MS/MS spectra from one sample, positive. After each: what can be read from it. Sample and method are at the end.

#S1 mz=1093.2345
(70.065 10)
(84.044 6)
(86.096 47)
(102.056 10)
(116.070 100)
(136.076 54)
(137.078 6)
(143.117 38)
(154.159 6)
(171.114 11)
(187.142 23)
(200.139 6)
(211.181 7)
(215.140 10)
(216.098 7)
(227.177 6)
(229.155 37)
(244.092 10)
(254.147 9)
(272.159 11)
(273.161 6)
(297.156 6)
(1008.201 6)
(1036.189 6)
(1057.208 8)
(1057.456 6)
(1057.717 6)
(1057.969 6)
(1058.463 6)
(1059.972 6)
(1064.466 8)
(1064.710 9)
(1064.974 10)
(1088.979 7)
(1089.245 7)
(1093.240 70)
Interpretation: Small ions: 154.159 C10H20N+, 136.076 C8H10NO+, 116.070 C5H10NO2+, 86.096 C5H12N+, 84.044 C4H6NO+, 70.065 C4H8N+. Eluted at 6.0 min.

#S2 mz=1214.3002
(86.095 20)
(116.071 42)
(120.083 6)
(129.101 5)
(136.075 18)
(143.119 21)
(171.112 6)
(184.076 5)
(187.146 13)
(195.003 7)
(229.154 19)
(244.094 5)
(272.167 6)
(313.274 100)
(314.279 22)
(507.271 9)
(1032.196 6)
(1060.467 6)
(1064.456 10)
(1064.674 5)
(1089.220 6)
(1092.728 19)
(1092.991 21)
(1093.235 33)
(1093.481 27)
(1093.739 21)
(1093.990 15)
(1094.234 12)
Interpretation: Small ions: 171.112 C8H15N2O2+, 116.071 C5H10NO2+. Eluted at 6.9 min.

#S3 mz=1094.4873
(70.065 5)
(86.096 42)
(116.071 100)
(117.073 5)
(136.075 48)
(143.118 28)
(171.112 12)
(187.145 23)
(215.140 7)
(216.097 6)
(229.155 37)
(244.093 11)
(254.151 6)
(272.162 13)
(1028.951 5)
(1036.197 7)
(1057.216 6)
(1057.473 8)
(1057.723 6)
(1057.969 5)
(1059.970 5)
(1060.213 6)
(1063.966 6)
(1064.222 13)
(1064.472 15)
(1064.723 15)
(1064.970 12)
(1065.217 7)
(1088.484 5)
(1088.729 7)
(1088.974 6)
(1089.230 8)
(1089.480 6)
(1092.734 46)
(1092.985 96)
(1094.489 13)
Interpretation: Small ions: 143.118 C7H15N2O+, 136.075 C8H10NO+, 116.071 C5H10NO2+, 86.096 C5H12N+, 70.065 C4H8N+. Eluted at 7.0 min.

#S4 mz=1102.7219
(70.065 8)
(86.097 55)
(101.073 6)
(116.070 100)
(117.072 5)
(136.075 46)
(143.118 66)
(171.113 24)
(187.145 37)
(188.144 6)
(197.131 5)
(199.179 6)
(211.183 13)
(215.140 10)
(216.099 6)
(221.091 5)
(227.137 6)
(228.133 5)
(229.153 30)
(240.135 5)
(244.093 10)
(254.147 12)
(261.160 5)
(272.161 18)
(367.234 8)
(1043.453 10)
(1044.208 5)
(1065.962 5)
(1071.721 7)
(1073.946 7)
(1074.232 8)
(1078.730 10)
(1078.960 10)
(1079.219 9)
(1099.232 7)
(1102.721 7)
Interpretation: Small ions: 171.113 C8H15N2O2+, 143.118 C7H15N2O+, 136.075 C8H10NO+, 116.070 C5H10NO2+, 86.097 C5H12N+, 70.065 C4H8N+. Eluted at 6.1 min.

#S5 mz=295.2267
(79.055 23) "C6H7+"
(81.034 58) "C5H5O+"
(81.070 32) "C6H9+"
(83.050 11)
(91.054 17) "C7H7+"
(93.071 8) "C7H9+"
(95.049 50) "C6H7O+"
(95.085 34) "C7H11+"
(97.064 7) "C6H9O+ (C12H22O2 lost)"
(105.070 33) "C8H9+ (C10H22O3 lost)"
(107.086 38) "C8H11+ (C10H20O3 lost)"
(109.066 16)
(109.101 21) "C8H13+ (C10H18O3 lost)"
(119.085 20) "C9H11+ (C9H20O3 lost)"
(121.065 7) "C8H9O+ (C10H22O2 lost)"
(121.103 7)
(123.079 8)
(123.119 9)
(125.095 16) "C8H13O+ (C10H18O2 lost)"
(129.068 8)
(133.101 34) "C10H13+ (C8H18O3 lost)"
(137.131 7)
(145.101 7) "C11H13+ (C7H18O3 lost)"
(147.117 33) "C11H15+ (C7H16O3 lost)"
(148.119 6)
(149.132 12) "C11H17+ (C7H14O3 lost)"
(151.111 100) "C10H15O+ (C8H16O2 lost)"
(161.132 14) "C12H17+ (C6H14O3 lost)"
(165.127 68) "C11H17O+ (C7H14O2 lost)"
(167.140 7)
(175.149 10) "C13H19+ (C5H12O3 lost)"
(179.141 14)
(207.138 7) "C13H19O2+ (C5H12O lost)"
(231.213 9)
(249.222 16) "C17H29O+ (CH2O2 lost)"
(277.217 32)
Interpretation: Tentatively the lipid FA 18:3;O (C18H30O3, [M+H]+). Eluted at 7.3 min.

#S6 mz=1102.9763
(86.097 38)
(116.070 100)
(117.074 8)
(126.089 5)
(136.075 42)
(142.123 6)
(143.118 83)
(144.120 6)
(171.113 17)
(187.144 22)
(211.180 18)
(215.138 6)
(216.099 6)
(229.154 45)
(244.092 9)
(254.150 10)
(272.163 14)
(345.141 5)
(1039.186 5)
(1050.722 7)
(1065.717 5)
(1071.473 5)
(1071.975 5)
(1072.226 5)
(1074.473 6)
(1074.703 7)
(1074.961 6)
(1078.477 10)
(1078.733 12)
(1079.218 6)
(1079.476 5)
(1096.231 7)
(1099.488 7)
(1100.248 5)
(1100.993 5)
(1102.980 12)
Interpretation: Small ions: 143.118 C7H15N2O+, 116.070 C5H10NO2+. Eluted at 6.1 min.

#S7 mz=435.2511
(67.056 4)
(81.071 8)
(93.070 4)
(95.085 11) "C7H11+"
(98.984 20) "H4O4P+"
(107.086 4) "C8H11+"
(109.100 10) "C8H13+"
(119.084 3)
(121.100 6) "C9H13+"
(123.120 5)
(135.117 7) "C10H15+"
(147.117 7) "C11H15+"
(155.012 6)
(161.130 7)
(173.023 8)
(175.149 5) "C13H19+"
(189.163 3)
(245.228 4)
(263.236 11) "C18H31O+ (C3H9O6P lost)"
(264.235 4)
(337.274 100) "C21H37O3+ (H3PO4 lost)"
(338.277 23)
(339.282 3)
Interpretation: Tentatively the lipid LPA 18:2 (C21H39O7P, [M+H]+). Eluted at 7.0 min.

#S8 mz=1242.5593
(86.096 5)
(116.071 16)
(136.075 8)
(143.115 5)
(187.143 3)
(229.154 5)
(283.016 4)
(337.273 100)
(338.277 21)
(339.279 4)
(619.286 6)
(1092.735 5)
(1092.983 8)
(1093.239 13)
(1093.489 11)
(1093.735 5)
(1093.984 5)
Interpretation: Small ions: 116.071 C5H10NO2+, 86.096 C5H12N+. Eluted at 6.4 min.

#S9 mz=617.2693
(109.100 4)
(203.053 5) "C6H12NaO6+"
(283.019 100) "C6H13NaO9P+"
(284.023 11)
(289.942 3)
(331.951 4)
(335.258 43) "C21H35O3+"
(336.259 9)
(351.956 4)
(393.973 7)
(413.978 4)
(415.970 6)
(455.986 6)
(475.990 12)
(477.988 15)
(540.005 36)
(558.014 15)
(617.269 19) "C27H47NaO12P+ (precursor)"
Interpretation: C27H47NaO12P+; most likely C27H47O12P as [M+Na]+. No structure assigned. Likely class: Glycerophospholipids. Eluted at 6.1 min.

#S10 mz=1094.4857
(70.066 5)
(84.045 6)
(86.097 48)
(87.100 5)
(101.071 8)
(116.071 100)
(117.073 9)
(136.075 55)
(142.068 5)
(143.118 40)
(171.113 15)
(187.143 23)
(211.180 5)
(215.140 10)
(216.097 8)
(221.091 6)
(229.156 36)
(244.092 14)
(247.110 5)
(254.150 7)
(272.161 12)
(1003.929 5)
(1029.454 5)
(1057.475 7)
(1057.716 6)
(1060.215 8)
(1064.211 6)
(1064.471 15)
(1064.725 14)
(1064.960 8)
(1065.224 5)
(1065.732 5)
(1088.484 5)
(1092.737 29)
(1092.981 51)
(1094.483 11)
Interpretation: Neutral losses: CH2O to 1064.471. Small ions: 143.118 C7H15N2O+, 116.071 C5H10NO2+, 101.071 C4H9N2O+. Eluted at 6.1 min.

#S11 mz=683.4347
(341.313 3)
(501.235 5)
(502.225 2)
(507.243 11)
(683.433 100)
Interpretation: Ion formula probably C35H64NaO11+. Another ion of the same compound would help confirm this. Eluted at 7.5 min.

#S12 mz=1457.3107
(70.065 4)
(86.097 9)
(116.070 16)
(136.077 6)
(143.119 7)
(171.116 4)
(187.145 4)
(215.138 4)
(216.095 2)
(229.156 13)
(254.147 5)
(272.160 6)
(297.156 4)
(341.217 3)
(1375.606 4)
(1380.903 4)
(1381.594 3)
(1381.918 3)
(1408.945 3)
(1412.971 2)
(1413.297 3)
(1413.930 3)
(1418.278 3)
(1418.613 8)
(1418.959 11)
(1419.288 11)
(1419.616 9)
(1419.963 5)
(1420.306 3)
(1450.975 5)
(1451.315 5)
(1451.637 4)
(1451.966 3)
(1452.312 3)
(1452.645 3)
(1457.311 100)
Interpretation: Small ions: 116.070 C5H10NO2+, 86.097 C5H12N+, 70.065 C4H8N+. Eluted at 7.0 min.

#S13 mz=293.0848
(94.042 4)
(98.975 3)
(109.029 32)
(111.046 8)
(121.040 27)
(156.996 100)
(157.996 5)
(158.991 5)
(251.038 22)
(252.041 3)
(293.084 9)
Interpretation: Neutral losses: C3H6 to 251.038. Small ions: 109.029 C6H5O2+. Tentative formulas, best first: C15H15ClFN2O+ 0.23. Eluted at 5.6 min.

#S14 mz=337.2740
(67.055 19) "C5H7+"
(69.069 9) "C5H9+"
(79.055 16)
(81.070 77) "C6H9+"
(83.086 17) "C6H11+"
(91.053 20)
(93.069 15) "C7H9+"
(95.086 100) "C7H11+"
(96.088 6)
(97.101 10) "C7H13+"
(105.069 26) "C8H9+"
(107.085 14) "C8H11+"
(109.101 59) "C8H13+"
(110.105 8)
(111.081 6) "C7H11O+"
(119.085 18) "C9H11+"
(121.102 13)
(123.114 11)
(131.088 6)
(133.102 28) "C10H13+"
(135.118 13)
(137.097 8) "C9H13O+"
(137.133 11) "C10H17+"
(147.118 20)
(149.131 21)
(151.110 10)
(153.125 6)
(161.132 9) "C12H17+ (C9H20O3 lost)"
(175.146 14)
(189.164 5) "C14H21+ (C7H16O3 lost)"
(263.233 12)
(337.273 80) "C21H37O3+ (precursor)"
Interpretation: Ion formula probably C21H37O3+. This spectrum alone may not be enough to confirm it. Eluted at 7.3 min.

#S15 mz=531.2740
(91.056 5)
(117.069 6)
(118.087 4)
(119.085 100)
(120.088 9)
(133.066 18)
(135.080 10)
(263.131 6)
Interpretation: Small ions: 135.080 C9H11O+, 119.085 C9H11+. Eluted at 6.3 min.

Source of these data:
Organism: Solanum lycopersicum
Instrument: maXis
Study design: Tomato samples from different sources (grocery store, farmer's market, home garden), product types (fresh, canned, sundried) and ripening days were profiled by untargeted LC-MS/MS for a food metabolomics class. The design allows comparison of storage time and product type.
Run details: method: C18 reverse phase, positive ESI, maXis Impact; treatment: fresh; strain: cherry tomato; setting: Grocery Store; organic: yes; time: day 4; material: tomato fruit; extract: ethanol-water (19:1)
Title: Sytem wide MS class 2018 Food group 2 tomato
Accession: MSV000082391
